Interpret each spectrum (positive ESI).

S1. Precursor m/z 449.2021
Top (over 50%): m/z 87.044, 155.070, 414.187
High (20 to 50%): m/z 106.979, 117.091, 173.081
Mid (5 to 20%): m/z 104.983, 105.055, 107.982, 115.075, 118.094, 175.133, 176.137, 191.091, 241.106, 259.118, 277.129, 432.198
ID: Tentatively CC(O)CC(=O)OC(C)CC(=O)OC(C)CC(=O)OC(C)CC(=O)OC(C)CC(=O)O or a related isomer (C20H32O11, [M+H]+). Likely class: Carboxylic acids and derivatives. Estimated probability 0.51. Observed at 436 s.
Peak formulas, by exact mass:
87.044 C4H7O2+
104.983 C2HO5+
105.055 C4H9O3+
115.075 C6H11O2+
117.091 C6H13O2+
155.070 C8H11O3+
173.081 C8H13O4+
175.133 C9H19O3+
191.091 C8H15O5+
241.106 C12H17O5+
259.118 C12H19O6+
277.129 C12H21O7+
414.187 C20H30O9+•
Ranked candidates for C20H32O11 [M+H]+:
CC(O)CC(=O)OC(C)CC(=O)OC(C)CC(=O)OC(C)CC(=O)OC(C)CC(=O)O, p=18%
other, p=82%

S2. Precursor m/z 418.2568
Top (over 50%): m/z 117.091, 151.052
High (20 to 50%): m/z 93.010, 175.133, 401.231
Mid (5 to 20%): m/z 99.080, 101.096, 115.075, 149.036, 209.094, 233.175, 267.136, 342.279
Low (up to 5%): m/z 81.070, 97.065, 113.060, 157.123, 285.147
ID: Ion formula probably C18H41ClNO7+. Estimated probability 0.55. Observed at 435 s.
Peak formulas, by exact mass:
93.010 C3H6ClO+
99.080 C6H11O+
101.096 C6H13O+
115.075 C6H11O2+
117.091 C6H13O2+
149.036 C6H10ClO2+
151.052 C6H12ClO2+
175.133 C9H19O3+
209.094 C9H18ClO3+
401.231 C18H38ClO7+ (loss of NH3)

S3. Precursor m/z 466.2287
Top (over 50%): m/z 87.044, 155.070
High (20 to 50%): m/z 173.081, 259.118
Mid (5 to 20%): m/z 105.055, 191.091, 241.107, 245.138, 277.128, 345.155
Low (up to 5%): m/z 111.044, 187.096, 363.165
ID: [M+NH4]+ of C20H32O11, probably CC(O)CC(=O)OC(C)CC(=O)OC(C)CC(=O)OC(C)CC(=O)OC(C)CC(=O)O. Likely class: Carboxylic acids and derivatives. Estimated probability 0.74. Observed at 435 s.
Peak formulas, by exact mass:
87.044 C4H7O2+
105.055 C4H9O3+
155.070 C8H11O3+
173.081 C8H13O4+
191.091 C8H15O5+
241.107 C12H17O5+
245.138 C12H21O5+
259.118 C12H19O6+
277.128 C12H21O7+
345.155 C16H25O8+
363.165 C16H27O9+
Ranked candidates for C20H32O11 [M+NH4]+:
CC(O)CC(=O)OC(C)CC(=O)OC(C)CC(=O)OC(C)CC(=O)OC(C)CC(=O)O, p=74%
other, p=26%

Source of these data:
Source given for the study: environmental samples
Instrument: Q Exactive
Preparation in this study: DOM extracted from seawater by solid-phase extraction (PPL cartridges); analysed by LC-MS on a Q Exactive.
Method: Q Exactive LC-MS
Extract: solid-phase extraction (PPL)
Material: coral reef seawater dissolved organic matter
Setting: coral reef
Study: DOM - Curacao Coral Reef
